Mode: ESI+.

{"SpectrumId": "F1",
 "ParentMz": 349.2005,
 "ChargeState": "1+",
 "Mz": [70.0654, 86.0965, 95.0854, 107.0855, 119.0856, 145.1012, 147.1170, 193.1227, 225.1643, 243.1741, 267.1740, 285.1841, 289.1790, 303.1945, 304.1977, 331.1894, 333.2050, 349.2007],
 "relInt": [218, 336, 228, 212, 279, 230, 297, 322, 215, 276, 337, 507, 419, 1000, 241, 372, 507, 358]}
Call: Losses from the precursor: H2O to 331.1894, CH2O2 to 303.1945, C2H4O2 to 289.1790, CH2O2 + H2O to 285.1841. Low-mass fragments fit 147.1170 C11H15+, 145.1012 C11H13+, 119.0856 C9H11+, 107.0855 C8H11+, 95.0854 C7H11+, 86.0965 C5H12N+, 70.0654 C4H8N+. Elutes at 2.8 min.

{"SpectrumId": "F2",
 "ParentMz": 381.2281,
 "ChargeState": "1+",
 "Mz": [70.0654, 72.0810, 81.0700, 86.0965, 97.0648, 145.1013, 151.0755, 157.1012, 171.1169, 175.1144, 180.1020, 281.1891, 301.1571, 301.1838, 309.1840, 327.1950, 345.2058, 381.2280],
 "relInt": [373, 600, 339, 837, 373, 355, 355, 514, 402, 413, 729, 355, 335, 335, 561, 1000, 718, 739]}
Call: Ranked ion formulas (unconfirmed): C22H29N4O2+, score 0.47. Losses from the precursor: 2 H2O to 345.2058. Low-mass fragments fit 171.1169 C13H15+, 157.1012 C12H13+, 145.1013 C11H13+, 86.0965 C5H12N+, 81.0700 C6H9+, 72.0810 C4H10N+, 70.0654 C4H8N+. Elutes at 2.8 min.

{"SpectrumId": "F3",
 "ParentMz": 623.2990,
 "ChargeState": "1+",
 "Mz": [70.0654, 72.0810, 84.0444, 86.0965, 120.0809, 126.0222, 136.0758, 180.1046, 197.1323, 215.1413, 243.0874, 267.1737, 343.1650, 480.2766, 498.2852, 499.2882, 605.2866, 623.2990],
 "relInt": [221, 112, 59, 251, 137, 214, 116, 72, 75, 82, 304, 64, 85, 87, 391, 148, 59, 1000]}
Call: Ranked ion formulas (unconfirmed): C31H47N2O9S+, score 0.47. Losses from the precursor: H2O to 605.2866. Low-mass fragments fit 136.0758 C8H10NO+, 120.0809 C8H10N+, 86.0965 C5H12N+, 84.0444 C4H6NO+, 72.0810 C4H10N+, 70.0654 C4H8N+. Elutes at 2.8 min.

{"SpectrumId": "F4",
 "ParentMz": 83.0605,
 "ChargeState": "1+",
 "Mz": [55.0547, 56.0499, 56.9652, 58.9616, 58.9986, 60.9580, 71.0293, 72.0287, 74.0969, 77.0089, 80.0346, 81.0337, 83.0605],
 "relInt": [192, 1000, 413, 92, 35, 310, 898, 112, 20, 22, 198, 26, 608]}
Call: Composition C4H7N2+; not identified further. A better scan would help confirm this. Elutes at 2.8 min.

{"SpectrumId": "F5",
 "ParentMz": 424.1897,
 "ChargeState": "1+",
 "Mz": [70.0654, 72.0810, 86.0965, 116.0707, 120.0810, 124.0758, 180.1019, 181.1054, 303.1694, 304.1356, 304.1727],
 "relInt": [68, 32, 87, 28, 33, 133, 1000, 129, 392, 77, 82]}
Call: Ranked ion formulas (unconfirmed): C20H30N3O5S+, score 0.70. If right, neutral C20H29N3O5S, [M+H]+. If C20H30N3O5S+: fragments: 304.1356 C17H22NO2S+, 303.1694 C17H23N2O3+, 180.1019 C10H14NO2+, 124.0758 C7H10NO+, 86.0965 C5H12N+, 70.0654 C4H8N+. Elutes at 2.8 min.

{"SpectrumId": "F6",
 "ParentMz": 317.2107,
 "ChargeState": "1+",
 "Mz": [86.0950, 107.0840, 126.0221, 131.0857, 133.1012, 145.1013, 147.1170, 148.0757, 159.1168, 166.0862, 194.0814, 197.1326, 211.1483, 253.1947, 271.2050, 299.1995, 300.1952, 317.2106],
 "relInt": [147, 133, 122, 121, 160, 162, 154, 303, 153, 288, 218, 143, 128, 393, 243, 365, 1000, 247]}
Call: Losses from the precursor: H2O to 299.1995, CH2O2 to 271.2050, CH2O2 + H2O to 253.1947. Low-mass fragments fit 159.1168 C12H15+, 147.1170 C11H15+, 145.1013 C11H13+, 133.1012 C10H13+, 131.0857 C10H11+. Elutes at 2.8 min.

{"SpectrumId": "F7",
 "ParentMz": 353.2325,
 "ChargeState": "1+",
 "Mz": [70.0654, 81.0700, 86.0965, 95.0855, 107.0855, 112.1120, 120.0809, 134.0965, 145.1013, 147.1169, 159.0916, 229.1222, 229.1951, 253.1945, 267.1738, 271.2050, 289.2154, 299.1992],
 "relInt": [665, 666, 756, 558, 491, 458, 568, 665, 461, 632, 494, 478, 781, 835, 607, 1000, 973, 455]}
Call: Ranked ion formulas (unconfirmed): C21H29N4O+, score 0.08. Losses from the precursor: CH2O2 + H2O to 289.2154. Low-mass fragments fit 159.0916 C10H11N2+, 147.1169 C11H15+, 145.1013 C11H13+, 134.0965 C9H12N+, 120.0809 C8H10N+, 112.1120 C7H14N+, 107.0855 C8H11+, 95.0855 C7H11+, 86.0965 C5H12N+, 81.0700 C6H9+, 70.0654 C4H8N+. Elutes at 2.8 min.

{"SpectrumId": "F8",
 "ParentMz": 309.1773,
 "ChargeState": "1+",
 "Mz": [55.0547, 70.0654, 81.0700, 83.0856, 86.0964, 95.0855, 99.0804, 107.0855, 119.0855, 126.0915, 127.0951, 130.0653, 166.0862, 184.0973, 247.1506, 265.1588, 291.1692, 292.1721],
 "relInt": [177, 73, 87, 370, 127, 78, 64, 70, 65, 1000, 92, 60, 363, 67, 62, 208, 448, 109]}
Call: Tentative composition C14H26N2NaO4+. The call may need more than this one scan. Elutes at 2.8 min.
Fragment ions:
- 55.0547 = C4H7+
- 70.0654 = C4H8N+
- 81.0700 = C6H9+
- 83.0856 = C6H11+
- 86.0964 = C5H12N+
- 95.0855 = C7H11+
- 99.0804 = C6H11O+
- 107.0855 = C8H11+
- 119.0855 = C9H11+
- 126.0915 = C7H12NO+
- 130.0653 = C9H8N+
- 166.0862 = C9H12NO2+
- 184.0973 = C9H14NO3+
- 291.1692 = C14H24N2NaO3+ (loss of H2O)

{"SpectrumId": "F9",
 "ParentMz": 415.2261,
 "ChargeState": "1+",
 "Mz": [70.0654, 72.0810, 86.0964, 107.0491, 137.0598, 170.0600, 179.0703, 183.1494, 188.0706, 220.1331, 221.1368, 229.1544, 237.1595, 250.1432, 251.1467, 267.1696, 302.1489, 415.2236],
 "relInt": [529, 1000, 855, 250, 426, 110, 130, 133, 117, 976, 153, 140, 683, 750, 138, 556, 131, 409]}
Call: Ranked ion formulas (unconfirmed): C20H35N2O5S+, score 0.33. Low-mass fragments fit 86.0964 C5H12N+, 72.0810 C4H10N+, 70.0654 C4H8N+. Elutes at 2.8 min.

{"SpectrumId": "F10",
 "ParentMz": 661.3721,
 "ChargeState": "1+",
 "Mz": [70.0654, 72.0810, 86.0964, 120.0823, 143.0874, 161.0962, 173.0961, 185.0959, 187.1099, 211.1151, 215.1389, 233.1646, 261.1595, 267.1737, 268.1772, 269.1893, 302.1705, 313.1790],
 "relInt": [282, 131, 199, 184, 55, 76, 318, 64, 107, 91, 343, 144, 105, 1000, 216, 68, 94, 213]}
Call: Low-mass fragments fit 86.0964 C5H12N+, 72.0810 C4H10N+, 70.0654 C4H8N+. Elutes at 2.8 min.

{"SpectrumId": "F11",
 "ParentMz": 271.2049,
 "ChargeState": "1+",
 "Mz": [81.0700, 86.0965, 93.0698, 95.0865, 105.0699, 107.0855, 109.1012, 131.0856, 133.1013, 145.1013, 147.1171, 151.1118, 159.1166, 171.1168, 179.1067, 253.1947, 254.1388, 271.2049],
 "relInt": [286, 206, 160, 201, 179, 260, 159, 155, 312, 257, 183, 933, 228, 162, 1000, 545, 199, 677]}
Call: Losses from the precursor: H2O to 253.1947. Low-mass fragments fit 171.1168 C13H15+, 159.1166 C12H15+, 147.1171 C11H15+, 145.1013 C11H13+, 133.1013 C10H13+, 131.0856 C10H11+, 109.1012 C8H13+, 107.0855 C8H11+, 105.0699 C8H9+, 95.0865 C7H11+, 93.0698 C7H9+, 81.0700 C6H9+. Elutes at 2.8 min.

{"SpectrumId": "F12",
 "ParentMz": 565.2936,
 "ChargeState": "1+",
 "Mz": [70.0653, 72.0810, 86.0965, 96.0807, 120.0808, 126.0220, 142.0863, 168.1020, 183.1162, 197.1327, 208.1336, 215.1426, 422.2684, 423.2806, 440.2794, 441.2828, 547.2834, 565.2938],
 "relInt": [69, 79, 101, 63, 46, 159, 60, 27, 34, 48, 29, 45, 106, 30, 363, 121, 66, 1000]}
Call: Ranked ion formulas (unconfirmed): C29H45N2O7S+, score 0.36. Losses from the precursor: H2O to 547.2834. Low-mass fragments fit 120.0808 C8H10N+, 96.0807 C6H10N+, 86.0965 C5H12N+, 72.0810 C4H10N+, 70.0653 C4H8N+. Elutes at 2.8 min.

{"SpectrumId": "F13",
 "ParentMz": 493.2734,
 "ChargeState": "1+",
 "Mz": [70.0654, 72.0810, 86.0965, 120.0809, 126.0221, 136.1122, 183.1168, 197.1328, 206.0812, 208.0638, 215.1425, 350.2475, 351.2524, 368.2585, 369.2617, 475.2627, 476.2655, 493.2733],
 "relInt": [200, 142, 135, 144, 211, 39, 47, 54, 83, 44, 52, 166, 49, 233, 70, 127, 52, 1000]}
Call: Ranked ion formulas (unconfirmed): C26H41N2O5S+, score 0.77. If C26H41N2O5S+: fragments: 475.2627 C26H39N2O4S+, 368.2585 C24H34NO2+, 350.2475 C24H32NO+, 215.1425 C15H19O+, 208.0638 C7H14NO4S+, 206.0812 C11H12NO3+, 197.1328 C15H17+, 183.1168 C14H15+, 136.1122 C9H14N+, 126.0221 C2H8NO3S+, 120.0809 C8H10N+, 86.0965 C5H12N+, 72.0810 C4H10N+, 70.0654 C4H8N+. Losses from the precursor: H2O to 475.2627. Elutes at 2.8 min.

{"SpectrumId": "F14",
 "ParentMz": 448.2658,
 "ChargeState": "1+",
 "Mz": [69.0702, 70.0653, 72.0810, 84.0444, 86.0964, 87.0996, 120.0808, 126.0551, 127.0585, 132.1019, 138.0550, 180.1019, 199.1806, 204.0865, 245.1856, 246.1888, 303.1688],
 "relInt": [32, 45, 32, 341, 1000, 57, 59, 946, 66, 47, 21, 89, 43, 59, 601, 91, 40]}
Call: Ranked ion formulas (unconfirmed): C20H38N3O8+, score 0.19. Losses from the precursor: C8H13NO5 to 245.1856. Low-mass fragments fit 120.0808 C8H10N+, 86.0964 C5H12N+, 84.0444 C4H6NO+. Elutes at 2.9 min.

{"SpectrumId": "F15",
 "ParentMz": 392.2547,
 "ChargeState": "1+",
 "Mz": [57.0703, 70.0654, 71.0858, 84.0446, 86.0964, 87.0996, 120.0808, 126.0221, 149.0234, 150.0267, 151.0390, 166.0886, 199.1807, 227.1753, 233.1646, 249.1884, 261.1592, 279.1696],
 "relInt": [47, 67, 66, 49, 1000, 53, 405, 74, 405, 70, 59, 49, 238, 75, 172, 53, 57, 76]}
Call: [M+H]+ of C21H33N3O4; a weak lead is Leu-Phe-Ile, CCC(C)C(NC(=O)C(Cc1ccccc1)NC(=O)C(N)CC(C)C)C(=O)O or something close to it. Elutes at 2.9 min.
Chance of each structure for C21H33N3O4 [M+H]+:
- 0.09 Ile-Phe-Ile, CCC(C)C(N)C(=O)NC(Cc1ccccc1)C(=O)NC(C(=O)O)C(C)CC
- 0.07 Leu-Phe-Ile, CCC(C)C(NC(=O)C(Cc1ccccc1)NC(=O)C(N)CC(C)C)C(=O)O
- 0.05 Leu-Phe-Leu, CC(C)CC(N)C(=O)NC(Cc1ccccc1)C(=O)NC(CC(C)C)C(=O)O
- 0.03 Ile-Phe-Leu, CCC(C)C(N)C(=O)NC(Cc1ccccc1)C(=O)NC(CC(C)C)C(=O)O
- 0.76 something else
Fragment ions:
- 57.0703 = C4H9+
- 70.0654 = C4H8N+
- 71.0858 = C5H11+
- 84.0446 = C4H6NO+
- 86.0964 = C5H12N+
- 120.0808 = C8H10N+
- 149.0234 = C8H5O3+
- 151.0390 = C8H7O3+
- 199.1807 = C11H23N2O+
- 227.1753 = C12H23N2O2+
- 233.1646 = C14H21N2O+
- 261.1592 = C15H21N2O2+
- 279.1696 = C15H23N2O3+

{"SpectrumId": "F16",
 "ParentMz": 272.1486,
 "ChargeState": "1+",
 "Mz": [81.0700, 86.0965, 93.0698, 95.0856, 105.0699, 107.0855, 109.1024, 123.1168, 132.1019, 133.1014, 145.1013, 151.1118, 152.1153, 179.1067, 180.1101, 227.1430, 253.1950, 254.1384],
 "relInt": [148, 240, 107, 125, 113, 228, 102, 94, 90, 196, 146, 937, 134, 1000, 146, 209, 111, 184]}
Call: C13H22NO5+; most likely C13H21NO5 as [M+H]+. No structure assigned. Class: Carboxylic acids and derivatives. Elutes at 2.9 min.
Fragment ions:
- 81.0700 = C6H9+
- 86.0965 = C5H12N+
- 93.0698 = C7H9+
- 95.0856 = C7H11+
- 105.0699 = C8H9+
- 107.0855 = C8H11+
- 123.1168 = C9H15+
- 132.1019 = C6H14NO2+
- 133.1014 = C10H13+
- 145.1013 = C11H13+
- 151.1118 = C10H15O+
- 179.1067 = C11H15O2+ (loss of C2H7NO3)
- 254.1384 = C13H20NO4+ (loss of H2O)

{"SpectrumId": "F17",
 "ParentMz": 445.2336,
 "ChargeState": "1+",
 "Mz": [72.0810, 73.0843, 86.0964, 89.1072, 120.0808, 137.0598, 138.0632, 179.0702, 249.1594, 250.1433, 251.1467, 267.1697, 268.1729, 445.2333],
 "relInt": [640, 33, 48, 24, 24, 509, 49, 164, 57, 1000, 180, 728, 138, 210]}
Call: [M+H]+ of C24H32N2O6; best candidate, uncertain: JBIR-94, COc1cc(CCC(=O)NCCCCNC(=O)CCc2ccc(O)c(OC)c2)ccc1O. Elutes at 2.9 min.
Chance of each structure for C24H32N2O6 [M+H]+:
- 0.70 JBIR-94, COc1cc(CCC(=O)NCCCCNC(=O)CCc2ccc(O)c(OC)c2)ccc1O
- 0.30 something else
Fragment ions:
- 72.0810 = C4H10N+
- 86.0964 = C5H12N+
- 137.0598 = C8H9O2+
- 179.0702 = C10H11O3+
- 249.1594 = C14H21N2O2+
- 250.1433 = C14H20NO3+
- 267.1697 = C14H23N2O3+
- 445.2333 = precursor

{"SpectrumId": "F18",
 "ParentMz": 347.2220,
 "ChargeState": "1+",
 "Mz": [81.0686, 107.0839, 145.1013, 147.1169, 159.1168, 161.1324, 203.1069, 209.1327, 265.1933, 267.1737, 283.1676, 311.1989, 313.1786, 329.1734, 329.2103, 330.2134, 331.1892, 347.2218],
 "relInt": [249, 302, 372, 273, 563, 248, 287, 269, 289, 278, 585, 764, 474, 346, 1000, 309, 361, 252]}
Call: C21H31O4+; most likely C21H30O4 as [M+H]+. No structure assigned. Elutes at 2.9 min.
Fragment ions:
- 145.1013 = C11H13+
- 147.1169 = C11H15+
- 159.1168 = C12H15+
- 161.1324 = C12H17+
- 203.1069 = C13H15O2+
- 267.1737 = C19H23O+ (loss of C2H8O3)
- 311.1989 = C21H27O2+ (loss of 2 H2O)
- 313.1786 = C20H25O3+ (loss of CH6O)
- 329.2103 = C21H29O3+ (loss of H2O)
- 331.1892 = C20H27O4+ (loss of CH4)
- 347.2218 = precursor

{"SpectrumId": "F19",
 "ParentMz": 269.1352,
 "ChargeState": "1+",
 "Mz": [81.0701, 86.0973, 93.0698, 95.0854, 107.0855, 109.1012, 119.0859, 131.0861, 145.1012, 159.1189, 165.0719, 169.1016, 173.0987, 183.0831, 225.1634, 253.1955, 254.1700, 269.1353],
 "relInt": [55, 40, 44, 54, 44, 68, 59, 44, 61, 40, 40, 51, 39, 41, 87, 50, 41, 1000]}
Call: Low-mass fragments fit 169.1016 C13H13+, 145.1012 C11H13+, 131.0861 C10H11+, 119.0859 C9H11+, 109.1012 C8H13+, 107.0855 C8H11+, 95.0854 C7H11+, 93.0698 C7H9+, 81.0701 C6H9+. Elutes at 2.9 min.

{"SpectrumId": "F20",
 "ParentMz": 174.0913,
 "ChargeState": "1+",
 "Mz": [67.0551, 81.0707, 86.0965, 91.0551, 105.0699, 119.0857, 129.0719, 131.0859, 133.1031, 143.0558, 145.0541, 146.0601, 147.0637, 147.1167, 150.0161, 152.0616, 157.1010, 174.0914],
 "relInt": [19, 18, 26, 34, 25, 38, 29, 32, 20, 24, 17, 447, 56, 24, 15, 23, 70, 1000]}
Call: C11H12NO+; most likely C11H11NO as [M+H]+. No structure assigned. Elutes at 2.9 min.
Fragment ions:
- 67.0551 = C5H7+
- 91.0551 = C7H7+ (loss of C4H5NO)
- 105.0699 = C8H9+ (loss of C3H3NO)
- 119.0857 = C9H11+ (loss of C2HNO)
- 131.0859 = C10H11+ (loss of HNCO)
- 146.0601 = C9H8NO+ (loss of C2H4)
- 174.0914 = precursor

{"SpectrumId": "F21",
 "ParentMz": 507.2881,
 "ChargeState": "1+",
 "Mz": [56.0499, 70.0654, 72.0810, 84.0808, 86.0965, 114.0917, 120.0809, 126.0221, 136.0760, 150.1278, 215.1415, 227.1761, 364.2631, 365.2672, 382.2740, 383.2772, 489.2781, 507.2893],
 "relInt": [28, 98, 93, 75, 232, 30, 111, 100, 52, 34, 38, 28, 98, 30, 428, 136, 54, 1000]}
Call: Ranked ion formulas (unconfirmed): C27H43N2O5S+, score 0.63. If C27H43N2O5S+: peaks explained: 489.2781 C27H41N2O4S+, 382.2740 C25H36NO2+, 364.2631 C25H34NO+, 227.1761 C12H23N2O2+, 150.1278 C10H16N+, 136.0760 C8H10NO+, 126.0221 C2H8NO3S+, 120.0809 C8H10N+, 114.0917 C6H12NO+, 86.0965 C5H12N+, 84.0808 C5H10N+, 72.0810 C4H10N+, 70.0654 C4H8N+, 56.0499 C3H6N+. Losses from the precursor: H2O to 489.2781. Elutes at 2.9 min.

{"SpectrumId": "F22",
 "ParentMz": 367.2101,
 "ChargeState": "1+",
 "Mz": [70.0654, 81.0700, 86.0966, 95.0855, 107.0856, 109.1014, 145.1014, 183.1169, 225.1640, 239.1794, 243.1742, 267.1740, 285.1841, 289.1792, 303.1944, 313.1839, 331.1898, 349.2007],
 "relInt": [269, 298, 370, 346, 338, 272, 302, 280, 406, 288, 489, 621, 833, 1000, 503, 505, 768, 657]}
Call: Losses from the precursor: H2O to 349.2007, 2 H2O to 331.1898, CH2O2 + H2O to 303.1944. Low-mass fragments fit 145.1014 C11H13+, 109.1014 C8H13+, 107.0856 C8H11+, 95.0855 C7H11+, 86.0966 C5H12N+, 81.0700 C6H9+, 70.0654 C4H8N+. Elutes at 2.9 min.

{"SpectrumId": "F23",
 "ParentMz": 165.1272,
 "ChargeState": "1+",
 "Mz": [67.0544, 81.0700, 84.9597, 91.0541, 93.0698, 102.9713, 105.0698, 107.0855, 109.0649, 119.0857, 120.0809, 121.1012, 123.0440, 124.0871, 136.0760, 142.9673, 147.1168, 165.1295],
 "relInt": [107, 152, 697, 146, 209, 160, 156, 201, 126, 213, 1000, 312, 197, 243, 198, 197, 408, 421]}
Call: Losses from the precursor: H2O to 147.1168, C2H6O to 119.0857, C4H8 to 109.0649. Low-mass fragments fit 147.1168 C11H15+, 121.1012 C9H13+, 120.0809 C8H10N+, 119.0857 C9H11+, 109.0649 C7H9O+, 107.0855 C8H11+, 105.0698 C8H9+, 93.0698 C7H9+, 91.0541 C7H7+, 81.0700 C6H9+, 67.0544 C5H7+. Elutes at 2.9 min.

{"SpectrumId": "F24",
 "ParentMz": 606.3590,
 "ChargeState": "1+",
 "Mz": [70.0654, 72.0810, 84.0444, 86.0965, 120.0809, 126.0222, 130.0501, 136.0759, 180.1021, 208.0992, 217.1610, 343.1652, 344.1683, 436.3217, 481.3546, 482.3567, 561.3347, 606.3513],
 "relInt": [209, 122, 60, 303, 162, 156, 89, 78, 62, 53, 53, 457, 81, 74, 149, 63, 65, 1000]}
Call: Low-mass fragments fit 136.0759 C8H10NO+, 130.0501 C5H8NO3+, 120.0809 C8H10N+, 86.0965 C5H12N+, 84.0444 C4H6NO+, 72.0810 C4H10N+, 70.0654 C4H8N+. Elutes at 2.9 min.

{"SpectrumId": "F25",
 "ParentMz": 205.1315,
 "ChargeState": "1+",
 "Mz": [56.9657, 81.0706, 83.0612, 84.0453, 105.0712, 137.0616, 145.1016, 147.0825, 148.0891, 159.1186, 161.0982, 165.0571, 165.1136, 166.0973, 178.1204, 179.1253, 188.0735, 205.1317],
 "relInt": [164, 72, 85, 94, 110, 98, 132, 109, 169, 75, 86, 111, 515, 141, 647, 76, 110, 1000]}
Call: Tentative composition C10H18N2NaO+. A better scan would help confirm this. Elutes at 2.9 min.

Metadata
Organism or sample type: Mus musculus
Mass spectrometer: Q-Exactive
Study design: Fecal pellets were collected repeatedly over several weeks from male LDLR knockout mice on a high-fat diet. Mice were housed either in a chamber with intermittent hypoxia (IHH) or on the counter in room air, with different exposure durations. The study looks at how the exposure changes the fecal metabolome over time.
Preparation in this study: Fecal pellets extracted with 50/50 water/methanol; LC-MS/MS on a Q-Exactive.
This injection: cage: 1; time: collection 10; extract: 50/50 water/methanol; setting: In chamber; medium: high-fat diet; genotype: LDLR knockout; treatment: intermittent hypoxia (IHH); dose: 8 weeks; latitude and longitude as deposited: 32.84 N, 117.26 W; material: feces
Title: Mouse Fecal Metabolites
